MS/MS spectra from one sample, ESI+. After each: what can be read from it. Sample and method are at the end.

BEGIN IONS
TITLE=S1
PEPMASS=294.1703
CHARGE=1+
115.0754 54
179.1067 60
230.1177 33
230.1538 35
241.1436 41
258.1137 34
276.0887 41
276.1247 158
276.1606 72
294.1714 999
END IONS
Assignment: Mass differences fit H2O to 276.1606, CH2O2 + H2O to 230.1538. Fragment formulas: 276.1606 C16H22NO3+, 241.1436 C13H21O4+, 230.1538 C15H20NO+, 230.1177 C14H16NO2+, 179.1067 C11H15O2+, 115.0754 C6H11O2+. The ion is C16H24NO4+. RT 170 s.

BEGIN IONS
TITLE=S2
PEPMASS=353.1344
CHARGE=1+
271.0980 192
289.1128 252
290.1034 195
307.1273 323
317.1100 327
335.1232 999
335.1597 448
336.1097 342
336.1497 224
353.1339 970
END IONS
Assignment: Mass differences fit H2O to 335.1232. Fragments: 335.1232 C16H19N2O6+, 290.1034 C15H16NO5+. Ion formula probably C16H21N2O7+. RT 173 s.

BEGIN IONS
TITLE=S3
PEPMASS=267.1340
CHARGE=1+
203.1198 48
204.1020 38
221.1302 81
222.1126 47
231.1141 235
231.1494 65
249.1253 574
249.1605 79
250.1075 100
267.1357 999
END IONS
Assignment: Mass differences fit NH3 to 250.1075, 2 H2O to 231.1141. Assigned ions: 250.1075 C13H16NO4+, 231.1141 C13H15N2O2+, 222.1126 C12H16NO3+, 204.1020 C12H14NO2+. Likely formula C13H18N2O4 ([M+H]+, ion C13H19N2O4+). RT 173 s.

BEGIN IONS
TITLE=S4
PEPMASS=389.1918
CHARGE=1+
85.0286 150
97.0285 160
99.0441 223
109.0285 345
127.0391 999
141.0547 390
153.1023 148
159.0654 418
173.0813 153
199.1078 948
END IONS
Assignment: Ion formula probably C17H29N2O8+. This ion alone may not settle the call. RT 175 s.

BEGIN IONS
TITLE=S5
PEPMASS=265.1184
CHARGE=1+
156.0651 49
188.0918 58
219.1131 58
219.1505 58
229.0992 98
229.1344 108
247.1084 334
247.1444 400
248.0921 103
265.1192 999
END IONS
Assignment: Mass differences fit NH3 to 248.0921, H2O to 247.1084, CH2O2 to 219.1131. Fragment formulas: 248.0921 C13H14NO4+, 247.1084 C13H15N2O3+, 219.1131 C12H15N2O2+. The ion is C13H17N2O4+. RT 176 s.

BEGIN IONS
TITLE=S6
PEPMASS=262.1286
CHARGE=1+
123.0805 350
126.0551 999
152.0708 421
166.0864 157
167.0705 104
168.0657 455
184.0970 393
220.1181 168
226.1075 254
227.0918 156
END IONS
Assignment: Mass differences fit H2O + NH3 to 227.0918, 2 H2O to 226.1075, C2H2O to 220.1181. Peaks explained: 226.1075 C11H16NO4+, 184.0970 C9H14NO3+, 168.0657 C8H10NO3+, 152.0708 C8H10NO2+, 126.0551 C6H8NO2+, 123.0805 C8H11O+. Likely formula C11H19NO6 ([M+H]+, ion C11H20NO6+). RT 178 s.

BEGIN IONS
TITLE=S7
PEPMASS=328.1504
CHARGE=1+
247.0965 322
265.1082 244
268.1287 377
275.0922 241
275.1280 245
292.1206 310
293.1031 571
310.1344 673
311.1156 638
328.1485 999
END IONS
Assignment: Mass differences fit C2H4O2 to 268.1287. No confident formula. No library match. RT 178 s.

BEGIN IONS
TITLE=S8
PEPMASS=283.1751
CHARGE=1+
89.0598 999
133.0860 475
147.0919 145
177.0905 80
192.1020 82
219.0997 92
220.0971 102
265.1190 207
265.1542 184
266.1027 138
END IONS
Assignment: Low-mass fragments fit 147.0919 C9H11N2+, 89.0598 C4H9O2+. Formula candidates: C12H27O7+ (38% of fragment height). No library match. RT 179 s.

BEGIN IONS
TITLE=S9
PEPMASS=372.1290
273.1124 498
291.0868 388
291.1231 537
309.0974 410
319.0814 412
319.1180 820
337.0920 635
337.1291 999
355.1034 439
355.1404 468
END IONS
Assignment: Mass differences fit NH3 to 355.1034, H2O + NH3 to 337.0920. Main product ions: 355.1034 C16H19O9+, 337.0920 C16H17O8+, 319.0814 C16H15O7+, 309.0974 C15H17O7+. The ion is C16H22NO9+. RT 180 s.

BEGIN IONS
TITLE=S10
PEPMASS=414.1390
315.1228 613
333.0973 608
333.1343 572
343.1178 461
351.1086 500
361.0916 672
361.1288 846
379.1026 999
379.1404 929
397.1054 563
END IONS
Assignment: Mass differences fit H2O + NH3 to 379.1026. Assigned ions: 379.1026 C18H19O9+, 361.0916 C18H17O8+, 351.1086 C17H19O8+, 333.0973 C17H17O7+. Likely formula C18H20O10 ([M+NH4]+, ion C18H24NO10+). RT 180 s.

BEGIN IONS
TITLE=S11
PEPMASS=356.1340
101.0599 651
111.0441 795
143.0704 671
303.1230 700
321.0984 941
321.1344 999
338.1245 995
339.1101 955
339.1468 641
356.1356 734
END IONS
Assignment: Mass differences fit H2O to 338.1245. Assigned ions: 338.1245 C16H20NO7+, 143.0704 C7H11O3+, 111.0441 C6H7O2+, 101.0599 C5H9O2+. Ion formula probably C16H22NO8+. RT 181 s.

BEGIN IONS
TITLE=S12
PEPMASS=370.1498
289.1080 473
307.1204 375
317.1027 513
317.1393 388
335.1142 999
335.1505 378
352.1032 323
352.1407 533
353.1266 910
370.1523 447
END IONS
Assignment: Fragment formulas: 317.1027 C17H17O6+, 289.1080 C16H17O5+. Likely formula C17H20O8 ([M+NH4]+, ion C17H24NO8+). RT 183 s.

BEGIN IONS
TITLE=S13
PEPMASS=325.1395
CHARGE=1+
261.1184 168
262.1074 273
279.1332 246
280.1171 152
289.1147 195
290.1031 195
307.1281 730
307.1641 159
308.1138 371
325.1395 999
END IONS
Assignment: Mass differences fit NH3 to 308.1138, H2O to 307.1281, H2O + NH3 to 290.1031, CH2O2 to 279.1332. Main product ions: 308.1138 C15H18NO6+, 290.1031 C15H16NO5+, 262.1074 C14H16NO4+. The ion is C15H21N2O6+. RT 186 s.

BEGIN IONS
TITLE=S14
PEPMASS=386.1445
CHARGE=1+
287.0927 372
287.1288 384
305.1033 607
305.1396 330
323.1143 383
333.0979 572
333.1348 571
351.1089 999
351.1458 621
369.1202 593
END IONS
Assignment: Likely formula C17H20O9 ([M+NH4]+, ion C17H24NO9+). RT 186 s.

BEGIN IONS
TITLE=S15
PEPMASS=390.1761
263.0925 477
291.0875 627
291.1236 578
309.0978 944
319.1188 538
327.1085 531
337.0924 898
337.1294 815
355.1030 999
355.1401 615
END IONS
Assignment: Mass differences fit H2O + NH3 to 355.1401. Main product ions: 337.1294 C17H21O7+, 309.0978 C15H17O7+, 291.0875 C15H15O6+. Likely formula C17H24O9 ([M+NH4]+, ion C17H28NO9+). RT 187 s.

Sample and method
Source given for the study: environmental samples
MS platform: Q Exactive
Study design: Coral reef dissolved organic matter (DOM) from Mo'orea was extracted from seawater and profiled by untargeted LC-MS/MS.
This injection: setting: coral reef, Mo'orea; method: Q Exactive LC-MS/MS, PPL extract; material: seawater DOM (PPL extract)
Study: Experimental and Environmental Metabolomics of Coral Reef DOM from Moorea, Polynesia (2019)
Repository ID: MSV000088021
